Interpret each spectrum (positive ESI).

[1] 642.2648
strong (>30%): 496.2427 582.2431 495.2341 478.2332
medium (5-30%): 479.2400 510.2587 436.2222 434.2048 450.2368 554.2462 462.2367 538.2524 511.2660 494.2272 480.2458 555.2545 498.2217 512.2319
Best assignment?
Mass differences fit C2H4O2 to 582.2431. RT 288 s.

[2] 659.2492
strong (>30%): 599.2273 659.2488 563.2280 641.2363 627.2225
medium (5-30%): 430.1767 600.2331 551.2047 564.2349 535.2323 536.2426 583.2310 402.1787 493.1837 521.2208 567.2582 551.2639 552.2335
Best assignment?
Best ion formula, uncertain: C36H36N4NaO7+. This ion alone may not settle the call. Estimated probability 0.53. RT 288 s.
Assigned peaks: 659.2488 C36H36N4NaO7+ (precursor); 641.2363 C36H34N4NaO6+ (H2O lost); 627.2225 C35H32N4NaO6+ (CH4O lost)

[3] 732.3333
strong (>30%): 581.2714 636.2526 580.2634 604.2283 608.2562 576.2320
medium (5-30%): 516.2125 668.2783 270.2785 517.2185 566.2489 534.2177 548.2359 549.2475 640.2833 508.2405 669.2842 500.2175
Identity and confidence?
Best ion formula, uncertain: C39H47N4O10+. The selected precursor is its M+1 isotope peak. Estimated probability 0.73. RT 241 s.

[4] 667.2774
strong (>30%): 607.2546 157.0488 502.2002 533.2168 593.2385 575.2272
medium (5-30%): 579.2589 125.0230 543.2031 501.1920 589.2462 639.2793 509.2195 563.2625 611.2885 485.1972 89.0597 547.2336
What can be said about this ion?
Best ion formula, uncertain: C37H39N4O8+. Estimated probability 0.83. RT 336 s.
Assigned peaks: 639.2793 C36H39N4O7+ (CO lost); 611.2885 C35H39N4O6+ (C2O2 lost); 607.2546 C35H35N4O6+ (C2H4O2 lost); 593.2385 C34H33N4O6+ (C3H6O2 lost); 589.2462 C35H33N4O5+ (C2H6O3 lost); 579.2589 C34H35N4O5+ (C3H4O3 lost); 575.2272 C34H31N4O5+ (C3H8O3 lost); 502.2002 C33H28NO4+; 157.0488 C7H9O4+; 125.0230 C6H5O3+

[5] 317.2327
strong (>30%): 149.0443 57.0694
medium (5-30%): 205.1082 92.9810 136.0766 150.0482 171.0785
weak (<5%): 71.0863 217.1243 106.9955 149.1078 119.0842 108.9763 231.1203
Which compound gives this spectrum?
By mass alone: 57.0694 C4H9+. Formula candidates: C18H29N4O+ (score 0.22, explains 61%). RT 291 s.

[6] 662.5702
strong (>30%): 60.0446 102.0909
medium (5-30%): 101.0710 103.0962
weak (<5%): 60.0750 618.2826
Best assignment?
By mass alone: 101.0710 C4H9N2O+, 60.0446 C2H6NO+. RT 438 s.

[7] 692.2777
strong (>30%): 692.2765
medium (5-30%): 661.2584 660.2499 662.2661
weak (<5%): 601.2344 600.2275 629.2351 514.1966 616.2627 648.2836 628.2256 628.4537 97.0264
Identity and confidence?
Mass differences fit CH2O to 662.2661, CH4O to 660.2499. RT 290 s.

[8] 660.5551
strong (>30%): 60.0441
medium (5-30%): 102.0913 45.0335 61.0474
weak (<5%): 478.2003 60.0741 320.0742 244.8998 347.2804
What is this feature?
By mass alone: 60.0441 C2H6NO+, 45.0335 C2H5O+. Formula candidates: C41H74NO5+ (score 0.48, explains 65%). RT 436 s.

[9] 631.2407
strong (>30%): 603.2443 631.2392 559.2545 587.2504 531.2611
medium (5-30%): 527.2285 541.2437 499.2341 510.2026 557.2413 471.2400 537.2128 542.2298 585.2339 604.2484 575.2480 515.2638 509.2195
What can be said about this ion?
Mass differences fit CO to 603.2443, CO2 to 587.2504. RT 229 s.

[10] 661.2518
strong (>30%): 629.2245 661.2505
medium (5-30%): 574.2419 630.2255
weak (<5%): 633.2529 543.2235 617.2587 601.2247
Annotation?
Mass differences fit CH4O to 629.2245. Formula candidates: C33H41O14+ (score 0.15, explains 91%). RT 227 s.

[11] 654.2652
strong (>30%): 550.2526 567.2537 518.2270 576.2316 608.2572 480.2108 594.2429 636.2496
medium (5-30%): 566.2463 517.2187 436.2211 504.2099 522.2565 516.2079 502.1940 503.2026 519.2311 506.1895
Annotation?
Mass differences fit CH2O2 to 608.2572, C2H4O2 to 594.2429. Formula candidates: C33H40N3O11+ (score 0.08, explains 100%). RT 278 s.

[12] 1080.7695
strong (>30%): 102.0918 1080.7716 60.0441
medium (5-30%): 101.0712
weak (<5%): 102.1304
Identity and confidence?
By mass alone: 102.0918 C5H12NO+, 101.0712 C4H9N2O+, 60.0441 C2H6NO+. RT 497 s.

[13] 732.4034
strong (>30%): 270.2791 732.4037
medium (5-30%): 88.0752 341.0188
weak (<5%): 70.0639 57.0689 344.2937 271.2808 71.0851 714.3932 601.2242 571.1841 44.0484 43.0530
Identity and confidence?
Formula candidates: C32H62NO17+ (score 0.75, explains 80%). If C32H62NO17+: fragments: 341.0188 C6H13O16+, 270.2791 C17H36NO+, 88.0752 C4H10NO+, 70.0639 C4H8N+, 57.0689 C4H9+. RT 227 s.

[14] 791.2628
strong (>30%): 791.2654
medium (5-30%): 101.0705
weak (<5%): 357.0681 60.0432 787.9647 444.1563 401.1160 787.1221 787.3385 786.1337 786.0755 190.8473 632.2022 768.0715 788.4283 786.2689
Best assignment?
By mass alone: 101.0705 C4H9N2O+, 60.0432 C2H6NO+. RT 474 s.

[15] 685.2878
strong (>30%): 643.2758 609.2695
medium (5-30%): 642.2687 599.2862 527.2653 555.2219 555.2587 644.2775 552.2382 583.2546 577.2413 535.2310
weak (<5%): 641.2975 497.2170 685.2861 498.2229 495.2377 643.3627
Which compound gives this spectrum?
Best ion formula, uncertain: C37H41N4O9+. This ion alone may not settle the call. Estimated probability 0.84. RT 309 s.
Assigned peaks: 685.2861 C37H41N4O9+ (precursor); 643.2758 C35H39N4O8+ (C2H2O lost); 641.2975 C36H41N4O7+ (CO2 lost); 609.2695 C35H37N4O6+ (C2H4O3 lost); 599.2862 C34H39N4O6+ (C3H2O3 lost); 583.2546 C33H35N4O6+; 555.2219 C31H31N4O6+; 552.2382 C34H34NO6+

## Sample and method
Sample origin: Thapsia garganica
Preparation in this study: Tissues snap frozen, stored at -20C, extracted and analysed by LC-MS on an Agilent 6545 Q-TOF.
Study: Thapsia Chemical Defense
